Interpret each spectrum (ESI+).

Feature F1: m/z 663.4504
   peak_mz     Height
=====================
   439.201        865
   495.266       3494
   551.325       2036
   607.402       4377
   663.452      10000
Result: [M+H]+ of C42H63O4P; best candidate, uncertain: Tris(2,4-di-tert-butylphenyl)phosphate, CC(C)(C)c1ccc(OP(=O)(Oc2ccc(C(C)(C)C)cc2C(C)(C)C)Oc2ccc(C(C)(C)C)cc2C(C)(C)C)c(C(C)(C)C)c1. Likely class: Organic phosphoric acids and derivatives. Retention time: 975 s.
Peak formulas, by exact mass: m/z 439.201 C26H32O4P+ | m/z 495.266 C30H40O4P+ | m/z 551.325 C34H48O4P+ | m/z 663.452 C42H64O4P+ (precursor)
Candidates for C42H63O4P [M+H]+, with the chance of each: Tris(2,4-di-tert-butylphenyl)phosphate, CC(C)(C)c1ccc(OP(=O)(Oc2ccc(C(C)(C)C)cc2C(C)(C)C)Oc2ccc(C(C)(C)C)cc2C(C)(C)C)c(C(C)(C)C)c1 (0.55) | bis(2,3-ditert-butylphenyl) (4-octylphenyl) phosphate, CCCCCCCCc1ccc(OP(=O)(Oc2cccc(C(C)(C)C)c2C(C)(C)C)Oc2cccc(C(C)(C)C)c2C(C)(C)C)cc1 (0.05) | tris(2,3-ditert-butylphenyl) phosphate, CC(C)(C)c1cccc(OP(=O)(Oc2cccc(C(C)(C)C)c2C(C)(C)C)Oc2cccc(C(C)(C)C)c2C(C)(C)C)c1C(C)(C)C (0.04) | other (0.36)

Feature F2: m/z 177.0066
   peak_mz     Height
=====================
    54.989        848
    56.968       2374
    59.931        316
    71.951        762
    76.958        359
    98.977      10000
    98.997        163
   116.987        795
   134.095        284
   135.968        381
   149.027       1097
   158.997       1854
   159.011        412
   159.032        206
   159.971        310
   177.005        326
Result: Likely metal adduct ion. Retention time: 1099 s.

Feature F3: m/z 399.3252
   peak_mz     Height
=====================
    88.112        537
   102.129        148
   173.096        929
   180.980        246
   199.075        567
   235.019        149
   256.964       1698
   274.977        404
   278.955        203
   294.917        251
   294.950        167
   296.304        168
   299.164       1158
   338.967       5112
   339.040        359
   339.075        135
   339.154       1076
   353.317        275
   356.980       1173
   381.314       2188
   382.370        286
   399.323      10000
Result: Mass differences fit H2O to 381.314. Small ions: 88.112 C5H14N+. Formula: undetermined. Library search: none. Retention time: 921 s.

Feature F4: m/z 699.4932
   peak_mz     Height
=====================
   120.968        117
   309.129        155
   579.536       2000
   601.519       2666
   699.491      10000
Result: Tentative composition C37H73NaO8P+. Likely class: Glycerophospholipids. This scan alone may not settle the call. Retention time: 1055 s.
Peak formulas, by exact mass: m/z 120.968 C2H2O4P+ | m/z 579.536 C35H72NaO4+ | m/z 601.519 C37H70NaO4+ (H3PO4 lost) | m/z 699.491 C37H73NaO8P+ (precursor)

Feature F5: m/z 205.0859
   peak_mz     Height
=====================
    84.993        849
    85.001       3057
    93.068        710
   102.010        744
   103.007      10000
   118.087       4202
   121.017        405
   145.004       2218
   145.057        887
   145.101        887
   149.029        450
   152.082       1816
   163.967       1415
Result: Small ions: 145.101 C11H13+. Formula: undetermined. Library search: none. Retention time: 1115 s.

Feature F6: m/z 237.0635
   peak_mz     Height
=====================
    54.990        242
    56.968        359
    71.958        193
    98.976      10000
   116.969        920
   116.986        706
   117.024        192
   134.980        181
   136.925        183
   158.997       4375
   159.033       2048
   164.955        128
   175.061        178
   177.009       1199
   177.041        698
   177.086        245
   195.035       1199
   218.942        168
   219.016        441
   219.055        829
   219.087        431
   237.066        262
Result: Ranked ion formulas (unconfirmed): C6H13N4O4S+ (58% of fragment height). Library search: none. Retention time: 1097 s.

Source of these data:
Source: Homo sapiens
Clinical group: control
Material: plasma
Data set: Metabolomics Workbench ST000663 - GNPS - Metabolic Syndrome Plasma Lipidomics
